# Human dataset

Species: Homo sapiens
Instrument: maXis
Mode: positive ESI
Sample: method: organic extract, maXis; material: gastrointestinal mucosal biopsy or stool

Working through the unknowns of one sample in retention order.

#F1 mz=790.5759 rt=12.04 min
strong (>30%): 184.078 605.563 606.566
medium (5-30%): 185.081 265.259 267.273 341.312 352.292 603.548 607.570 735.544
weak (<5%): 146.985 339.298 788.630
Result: Ion formula probably C46H81NO7P+. This scan alone may not settle the call.

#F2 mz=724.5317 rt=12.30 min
strong (>30%): 361.276
medium (5-30%): 105.071 119.087 135.118 184.076 203.182 266.286 [C18H36N+] 269.227 [C20H29+] 279.270 330.280 [C22H36NO+] 362.279 364.264 [C25H34NO+] 365.267 583.510 [C39H67O3+]
Result: Ion formula C41H75NO7P+; adduct and structure open. Class: Glycerophospholipids. This scan alone may not settle the call. Estimated probability 0.98.

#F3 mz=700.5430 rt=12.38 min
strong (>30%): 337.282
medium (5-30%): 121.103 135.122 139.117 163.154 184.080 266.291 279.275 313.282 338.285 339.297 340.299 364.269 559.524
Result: Losses from the precursor: C2H8NO4P to 559.524. Fragments with one fitting formula: 163.154 C6H19N4O+. Formula: undetermined. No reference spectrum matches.

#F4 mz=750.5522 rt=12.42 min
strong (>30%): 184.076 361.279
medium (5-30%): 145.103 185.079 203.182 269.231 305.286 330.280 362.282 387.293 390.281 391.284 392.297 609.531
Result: Formula: undetermined. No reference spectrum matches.

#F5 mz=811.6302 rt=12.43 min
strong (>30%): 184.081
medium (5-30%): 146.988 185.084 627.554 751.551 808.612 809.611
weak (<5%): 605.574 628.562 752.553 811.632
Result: Ion formula probably C46H88N2O7P+. Another ion of the same compound would help confirm this.

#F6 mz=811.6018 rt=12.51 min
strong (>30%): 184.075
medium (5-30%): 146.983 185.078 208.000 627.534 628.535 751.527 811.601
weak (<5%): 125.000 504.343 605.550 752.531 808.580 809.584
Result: A weak lead: PC 38:4, C46H84NO8P, [M+H]+. The selected precursor is its M+1 isotope peak. Estimated probability 0.64.

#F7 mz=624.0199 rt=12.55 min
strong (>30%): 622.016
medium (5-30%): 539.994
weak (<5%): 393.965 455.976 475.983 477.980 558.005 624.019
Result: Reads as inorganic or metal-containing ion. Estimated probability 0.80.

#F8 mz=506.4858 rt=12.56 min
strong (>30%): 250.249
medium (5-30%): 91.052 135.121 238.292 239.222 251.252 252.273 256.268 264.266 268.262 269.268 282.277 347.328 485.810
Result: Formula: undetermined. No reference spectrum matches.

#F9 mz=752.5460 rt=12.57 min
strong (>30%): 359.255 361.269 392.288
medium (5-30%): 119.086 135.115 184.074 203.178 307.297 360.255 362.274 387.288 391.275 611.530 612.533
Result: Losses from the precursor: C2H8NO4P to 611.530. Fragments with one fitting formula: 119.086 C9H11+. Formula: undetermined. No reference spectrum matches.

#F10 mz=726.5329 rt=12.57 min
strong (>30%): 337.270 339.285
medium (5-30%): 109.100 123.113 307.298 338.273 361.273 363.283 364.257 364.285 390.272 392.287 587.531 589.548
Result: Ion formula probably C41H75NO7P+. The selected precursor is its M+2 isotope peak.

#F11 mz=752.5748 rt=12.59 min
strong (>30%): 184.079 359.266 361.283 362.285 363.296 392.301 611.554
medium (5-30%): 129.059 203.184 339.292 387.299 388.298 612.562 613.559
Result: Losses from the precursor: C2H8NO4P to 611.554. Formula: undetermined. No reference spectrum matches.

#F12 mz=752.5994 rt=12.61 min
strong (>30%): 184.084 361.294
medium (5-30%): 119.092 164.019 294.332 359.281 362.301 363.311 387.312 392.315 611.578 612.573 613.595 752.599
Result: Losses from the precursor: C2H8NO4P to 611.578. Formula: undetermined. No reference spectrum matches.

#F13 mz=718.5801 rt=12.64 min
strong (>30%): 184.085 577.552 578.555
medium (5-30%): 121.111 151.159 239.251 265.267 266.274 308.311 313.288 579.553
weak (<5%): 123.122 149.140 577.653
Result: Ion formula probably C40H80NO9+. This scan alone may not settle the call.

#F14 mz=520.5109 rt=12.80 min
strong (>30%): 264.269 [C18H34N+]
medium (5-30%): 252.270 265.273 282.281 283.284
Result: A weak lead: Cer 34:1;O2, C34H67NO3, [M+H-H2O]+. Another ion of the same compound would help confirm this. Estimated probability 0.53.

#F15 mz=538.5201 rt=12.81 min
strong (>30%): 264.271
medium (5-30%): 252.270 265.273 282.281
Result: Ion formula C34H68NO3+; adduct and structure open.

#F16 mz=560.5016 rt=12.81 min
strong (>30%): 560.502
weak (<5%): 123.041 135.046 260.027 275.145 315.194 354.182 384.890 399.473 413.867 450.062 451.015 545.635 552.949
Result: Ion formula C34H67NNaO3+; adduct and structure open. Another ion of the same compound would help confirm this.

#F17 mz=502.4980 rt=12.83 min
strong (>30%): 264.269 [C18H34N+] 265.276
medium (5-30%): 107.087 124.856 249.177 265.313 266.302 301.133 403.228 406.375 455.394 463.271 499.364 499.395
Result: Ion formula probably C34H64NO+. This scan alone may not settle the call. Estimated probability 0.80.

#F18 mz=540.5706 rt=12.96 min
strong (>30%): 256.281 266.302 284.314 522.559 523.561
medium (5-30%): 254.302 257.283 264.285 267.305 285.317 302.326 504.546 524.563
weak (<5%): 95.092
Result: Ion formula probably C35H74NO2+. Much of the strong signal is not assigned to this ion.

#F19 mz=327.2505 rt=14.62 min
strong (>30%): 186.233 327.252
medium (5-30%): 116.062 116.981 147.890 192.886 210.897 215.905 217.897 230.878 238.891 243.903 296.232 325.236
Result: Losses from the precursor: C2H8NO4P to 186.233. Formula: undetermined. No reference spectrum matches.

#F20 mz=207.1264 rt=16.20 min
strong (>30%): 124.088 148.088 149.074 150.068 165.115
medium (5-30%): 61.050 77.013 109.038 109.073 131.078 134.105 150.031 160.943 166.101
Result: Losses from the precursor: C2H2O to 165.115. Formula: undetermined. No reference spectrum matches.

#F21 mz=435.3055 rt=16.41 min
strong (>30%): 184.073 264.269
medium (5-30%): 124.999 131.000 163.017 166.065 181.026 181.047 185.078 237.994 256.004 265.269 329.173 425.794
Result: Tentative formulas, best first: C21H43N2O7+, score 0.09. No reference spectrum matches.
